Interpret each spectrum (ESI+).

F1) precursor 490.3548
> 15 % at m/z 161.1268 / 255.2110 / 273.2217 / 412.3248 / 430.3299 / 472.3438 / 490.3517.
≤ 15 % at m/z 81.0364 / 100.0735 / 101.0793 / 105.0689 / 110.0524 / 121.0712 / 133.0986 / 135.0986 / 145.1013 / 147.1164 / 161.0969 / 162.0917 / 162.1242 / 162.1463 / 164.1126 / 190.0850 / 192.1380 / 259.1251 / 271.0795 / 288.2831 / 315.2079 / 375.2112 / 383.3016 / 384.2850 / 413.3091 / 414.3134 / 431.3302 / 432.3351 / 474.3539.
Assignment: Best ion formula, uncertain: C29H48NO5+. Estimated probability 0.80. tR 3.1 min.
Peak formulas, by exact mass: 105.0689 C8H9+ | 145.1013 C11H13+ | 147.1164 C11H15+ | 161.0969 C11H13O+ | 162.0917 C10H12NO+ | 190.0850 C11H12NO2+ | 192.1380 C12H18NO+ | 255.2110 C19H27+ | 273.2217 C19H29O+ | 414.3134 C27H42O3+• | 430.3299 C27H44NO3+ | 472.3438 C29H46NO4+ | 490.3517 C29H48NO5+ precursor

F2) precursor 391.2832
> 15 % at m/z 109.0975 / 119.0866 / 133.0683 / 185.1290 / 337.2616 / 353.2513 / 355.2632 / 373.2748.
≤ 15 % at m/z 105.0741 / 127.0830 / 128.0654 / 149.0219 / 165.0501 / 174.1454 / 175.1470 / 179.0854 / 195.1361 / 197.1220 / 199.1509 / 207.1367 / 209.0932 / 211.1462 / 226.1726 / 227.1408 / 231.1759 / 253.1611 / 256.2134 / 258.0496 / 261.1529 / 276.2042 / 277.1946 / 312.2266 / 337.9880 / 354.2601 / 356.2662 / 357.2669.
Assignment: Best ion formula, uncertain: C24H39O4+. tR 3.2 min.

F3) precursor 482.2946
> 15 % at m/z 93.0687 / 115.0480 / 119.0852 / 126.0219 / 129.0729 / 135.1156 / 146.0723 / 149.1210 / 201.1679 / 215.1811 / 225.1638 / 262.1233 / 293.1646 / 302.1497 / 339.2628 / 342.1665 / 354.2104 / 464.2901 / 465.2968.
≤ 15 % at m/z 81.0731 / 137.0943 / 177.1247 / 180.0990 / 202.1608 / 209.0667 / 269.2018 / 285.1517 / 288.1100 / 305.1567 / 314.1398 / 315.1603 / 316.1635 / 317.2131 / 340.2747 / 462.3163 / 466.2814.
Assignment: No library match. Formula: undetermined. Small ions: 119.0852 C9H11+. tR 3.2 min.

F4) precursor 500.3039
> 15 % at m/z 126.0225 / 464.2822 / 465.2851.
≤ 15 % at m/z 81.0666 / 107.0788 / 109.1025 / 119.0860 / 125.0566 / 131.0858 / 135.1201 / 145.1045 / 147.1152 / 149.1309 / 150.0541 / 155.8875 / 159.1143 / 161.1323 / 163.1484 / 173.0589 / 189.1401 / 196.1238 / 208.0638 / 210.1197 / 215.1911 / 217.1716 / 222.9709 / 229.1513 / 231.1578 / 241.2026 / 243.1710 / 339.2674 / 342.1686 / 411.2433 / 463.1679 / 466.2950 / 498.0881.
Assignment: Tentatively Taurodeoxycholic acid, CC(CCC(=O)NCCS(=O)(=O)O)C1CCC2C3CCC4CC(O)CCC4(C)C3CC(O)C12C or a related isomer (C26H45NO6S, [M+H]+). Estimated probability 0.52. tR 3.3 min.
Peak formulas, by exact mass: 119.0860 C9H11+ | 126.0225 C2H8NO3S+ | 131.0858 C10H11+ | 145.1045 C8H17S+ | 161.1323 C12H17+ | 163.1484 C12H19+ | 208.0638 C7H14NO4S+ | 231.1578 C12H23O4+ | 339.2674 C24H35O+ | 464.2822 C26H42NO4S+
Structure candidates for C26H45NO6S [M+H]+, most likely first: Taurodeoxycholic acid, CC(CCC(=O)NCCS(=O)(=O)O)C1CCC2C3CCC4CC(O)CCC4(C)C3CC(O)C12C: 0.28 | CC(CCC(=O)NCCS(=O)(=O)O)C1CCC2C1C(C)CC1C2C(O)CC2CC(O)CCC21C: 0.04 | CC(CCC(=O)NCCS(=O)(=O)O)C1CCC2C3C(O)CC4C(O)CCCC4(C)C3CCC12C: 0.04 | not listed: 0.64

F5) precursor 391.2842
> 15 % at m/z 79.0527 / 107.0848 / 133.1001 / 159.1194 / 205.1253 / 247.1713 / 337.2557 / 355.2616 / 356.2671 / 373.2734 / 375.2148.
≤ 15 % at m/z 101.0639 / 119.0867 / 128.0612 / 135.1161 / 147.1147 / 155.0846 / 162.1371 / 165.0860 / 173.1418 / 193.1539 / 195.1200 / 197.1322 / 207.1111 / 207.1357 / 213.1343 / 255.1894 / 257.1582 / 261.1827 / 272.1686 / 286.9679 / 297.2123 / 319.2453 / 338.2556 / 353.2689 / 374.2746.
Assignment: Best ion formula, uncertain: C24H39O4+. This scan alone may not settle the call. tR 3.2 min.

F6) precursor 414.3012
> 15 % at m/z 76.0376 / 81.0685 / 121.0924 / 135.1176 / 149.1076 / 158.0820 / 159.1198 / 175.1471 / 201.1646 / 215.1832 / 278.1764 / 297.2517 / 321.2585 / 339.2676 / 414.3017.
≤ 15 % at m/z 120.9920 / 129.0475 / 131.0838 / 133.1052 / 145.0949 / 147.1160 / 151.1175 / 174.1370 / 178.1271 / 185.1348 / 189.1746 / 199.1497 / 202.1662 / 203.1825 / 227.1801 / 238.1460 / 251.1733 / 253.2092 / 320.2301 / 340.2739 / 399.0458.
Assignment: The ion is C26H40NO3+. Possibly formed in the source. tR 3.6 min.

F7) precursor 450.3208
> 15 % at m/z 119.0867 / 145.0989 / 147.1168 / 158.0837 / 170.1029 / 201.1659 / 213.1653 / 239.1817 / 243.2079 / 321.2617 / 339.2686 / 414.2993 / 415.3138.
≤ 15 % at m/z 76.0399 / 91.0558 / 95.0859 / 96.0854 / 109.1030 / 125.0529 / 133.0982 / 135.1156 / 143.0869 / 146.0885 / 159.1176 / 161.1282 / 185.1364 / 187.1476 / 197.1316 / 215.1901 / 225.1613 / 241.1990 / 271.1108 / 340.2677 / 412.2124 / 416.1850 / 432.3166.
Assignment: The ion is C26H44NO5+. This scan alone may not settle the call. tR 3.2 min.

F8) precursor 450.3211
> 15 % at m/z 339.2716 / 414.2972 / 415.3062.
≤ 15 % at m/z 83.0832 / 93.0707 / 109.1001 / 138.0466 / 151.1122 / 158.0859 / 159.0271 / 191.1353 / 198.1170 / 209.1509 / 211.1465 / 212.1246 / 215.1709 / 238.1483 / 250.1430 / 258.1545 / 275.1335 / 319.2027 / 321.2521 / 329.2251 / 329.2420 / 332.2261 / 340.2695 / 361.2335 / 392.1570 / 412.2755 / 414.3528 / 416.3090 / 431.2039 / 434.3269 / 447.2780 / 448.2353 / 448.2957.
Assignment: [M+H]+ of C26H43NO5; best candidate, uncertain: glycodeoxycholic acid, CC(CCC(=O)NCC(=O)O)C1CCC2C3CCC4CC(O)CCC4(C)C3CC(O)C12C. Estimated probability 0.58. tR 3.2 min.
Peak formulas, by exact mass: 93.0707 C7H9+ | 109.1001 C8H13+ | 151.1122 C10H15O+ | 211.1465 C16H19+ | 250.1430 C14H20NO3+ | 414.2972 C26H40NO3+ | 415.3062 C26H41NO3+•
Structure candidates for C26H43NO5 [M+H]+, most likely first: glycodeoxycholic acid, CC(CCC(=O)NCC(=O)O)C1CCC2C3CCC4CC(O)CCC4(C)C3CC(O)C12C: 0.58 | Glycohyodeoxycholic acid, CC(CCC(=O)NCC(=O)O)C1CCC2C3CC(O)C4CC(O)CCC4(C)C3CCC12C: 0.04 | not listed: 0.38

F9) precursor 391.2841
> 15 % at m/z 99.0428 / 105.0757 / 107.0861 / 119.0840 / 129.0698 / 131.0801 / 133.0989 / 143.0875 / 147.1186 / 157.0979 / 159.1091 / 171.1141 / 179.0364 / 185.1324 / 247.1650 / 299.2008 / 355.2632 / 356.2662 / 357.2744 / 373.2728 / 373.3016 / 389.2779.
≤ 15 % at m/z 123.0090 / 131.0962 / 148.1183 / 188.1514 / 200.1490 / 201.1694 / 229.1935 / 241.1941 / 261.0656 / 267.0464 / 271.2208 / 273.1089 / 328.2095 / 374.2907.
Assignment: The ion is C24H39O4+. Much of the strong signal is not assigned to this ion. tR 3.1 min.

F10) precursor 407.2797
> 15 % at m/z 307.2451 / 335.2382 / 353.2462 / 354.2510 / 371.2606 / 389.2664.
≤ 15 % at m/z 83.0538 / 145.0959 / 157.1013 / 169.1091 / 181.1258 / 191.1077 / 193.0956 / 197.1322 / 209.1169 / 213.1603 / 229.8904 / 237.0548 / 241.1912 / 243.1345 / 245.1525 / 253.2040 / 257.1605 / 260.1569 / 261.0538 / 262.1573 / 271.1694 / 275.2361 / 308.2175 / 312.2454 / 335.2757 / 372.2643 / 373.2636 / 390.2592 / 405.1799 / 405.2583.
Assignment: [M+H]+ of C24H38O5; best candidate, uncertain: 3-alpha-7-beta-12-keto, CC(CCC(=O)O)C1CCC2C3C(O)CC4CC(O)CCC4(C)C3CC(=O)C12C. Likely class: Steroids and steroid derivatives. Estimated probability 0.59. tR 3.3 min.
Peak formulas, by exact mass: 157.1013 C12H13+ | 191.1077 C12H15O2+ | 197.1322 C15H17+ | 209.1169 C12H17O3+ | 245.1525 C16H21O2+ | 335.2382 C24H31O+ | 353.2462 C24H33O2+ | 389.2664 C24H37O4+
Structure candidates for C24H38O5 [M+H]+, most likely first: 3-alpha-7-beta-12-keto, CC(CCC(=O)O)C1CCC2C3C(O)CC4CC(O)CCC4(C)C3CC(=O)C12C: 0.59 | 3alpha,12beta-Dihydroxy-11-oxo-5beta-cholan-24-oic Acid, CC(CCC(=O)O)C1CCC2C3CCC4CC(O)CCC4(C)C3C(=O)C(O)C12C: 0.04 | 3alpha,9alpha-Dihydroxy-11-oxo-5beta-cholan-24-oic Acid, CC(CCC(=O)O)C1CCC2C3CCC4CC(O)CCC4(C)C3(O)C(=O)CC12C: 0.03 | CC(CCC(=O)O)C1CCC2C3C(O)C(=O)C4CC(O)CCC4(C)C3CCC12C: 0.03 | not listed: 0.31

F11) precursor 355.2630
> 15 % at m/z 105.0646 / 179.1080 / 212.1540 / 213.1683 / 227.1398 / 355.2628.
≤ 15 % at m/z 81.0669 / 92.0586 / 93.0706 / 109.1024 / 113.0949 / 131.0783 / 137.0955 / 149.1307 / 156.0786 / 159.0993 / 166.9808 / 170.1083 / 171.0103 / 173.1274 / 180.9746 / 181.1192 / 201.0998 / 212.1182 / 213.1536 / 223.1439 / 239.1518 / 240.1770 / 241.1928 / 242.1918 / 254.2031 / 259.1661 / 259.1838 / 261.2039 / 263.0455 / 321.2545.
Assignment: Best ion formula, uncertain: C24H35O2+. This scan alone may not settle the call. tR 3.1 min.

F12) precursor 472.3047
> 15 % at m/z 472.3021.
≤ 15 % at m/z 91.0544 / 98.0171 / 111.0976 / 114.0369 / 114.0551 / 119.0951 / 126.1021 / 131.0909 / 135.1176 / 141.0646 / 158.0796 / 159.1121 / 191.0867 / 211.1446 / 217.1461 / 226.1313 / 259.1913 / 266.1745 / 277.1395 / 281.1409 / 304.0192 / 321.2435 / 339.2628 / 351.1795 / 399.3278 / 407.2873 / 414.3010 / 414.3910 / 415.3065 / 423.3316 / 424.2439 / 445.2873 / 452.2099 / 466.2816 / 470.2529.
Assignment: Best ion formula, uncertain: C26H43NNaO5+. This scan alone may not settle the call. tR 3.6 min.

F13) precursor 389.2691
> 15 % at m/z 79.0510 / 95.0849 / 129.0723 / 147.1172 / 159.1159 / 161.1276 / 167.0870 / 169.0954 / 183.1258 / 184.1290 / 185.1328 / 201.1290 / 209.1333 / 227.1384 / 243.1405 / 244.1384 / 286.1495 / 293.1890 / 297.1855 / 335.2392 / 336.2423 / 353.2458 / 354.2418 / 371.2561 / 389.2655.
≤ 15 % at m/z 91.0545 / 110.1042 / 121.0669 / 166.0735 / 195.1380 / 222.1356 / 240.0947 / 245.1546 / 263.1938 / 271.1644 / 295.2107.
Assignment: The ion is C24H37O4+. Much of the strong signal is not assigned to this ion. tR 3.3 min.

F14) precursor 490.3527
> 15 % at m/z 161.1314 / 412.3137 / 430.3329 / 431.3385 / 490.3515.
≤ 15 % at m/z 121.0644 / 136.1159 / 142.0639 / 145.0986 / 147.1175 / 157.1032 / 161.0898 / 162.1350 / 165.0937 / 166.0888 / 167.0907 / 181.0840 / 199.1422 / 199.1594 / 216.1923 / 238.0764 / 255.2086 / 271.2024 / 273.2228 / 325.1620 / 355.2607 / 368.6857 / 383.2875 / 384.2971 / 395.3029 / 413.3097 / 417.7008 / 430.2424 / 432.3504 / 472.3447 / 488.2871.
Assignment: Likely formula C29H47NO5 ([M+H]+, ion C29H48NO5+). Estimated probability 0.82. tR 3.1 min.
Peak formulas, by exact mass: 121.0644 C8H9O+ | 147.1175 C11H15+ | 161.1314 C12H17+ | 273.2228 C19H29O+ | 430.3329 C27H44NO3+ | 472.3447 C29H46NO4+ | 490.3515 C29H48NO5+ precursor
Structure candidates for C29H47NO5 [M+H]+, most likely first: CC(=O)OC1CC(CO)CNC12OC1CC3C4CCC5CC(O)CCC5(C)C4CCC3(C)C1C2C (in silico): 0.12 | CC(=O)OC1CCC2(C)C(CCC3C2CCC2(C)C3CC3OC4(NCC(CO)CC4O)C(C)C32)C1 (in silico): 0.06 | CC(=O)OC1CC2C3CCC4C(=O)C(O)CCC4(C)C3CCC2(C)C1C(C)C1NCC(C)CC1O: 0.03 | not listed: 0.79

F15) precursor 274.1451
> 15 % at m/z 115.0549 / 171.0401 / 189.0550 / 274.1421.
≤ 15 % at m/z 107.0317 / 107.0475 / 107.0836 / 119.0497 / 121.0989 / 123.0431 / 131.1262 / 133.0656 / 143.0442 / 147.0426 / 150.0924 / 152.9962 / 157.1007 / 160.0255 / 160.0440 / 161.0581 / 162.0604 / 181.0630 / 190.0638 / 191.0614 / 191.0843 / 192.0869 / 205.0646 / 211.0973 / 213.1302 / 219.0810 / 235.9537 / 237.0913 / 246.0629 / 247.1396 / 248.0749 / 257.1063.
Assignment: Likely formula C16H19NO3 ([M+H]+, ion C16H20NO3+). tR 3.0 min.
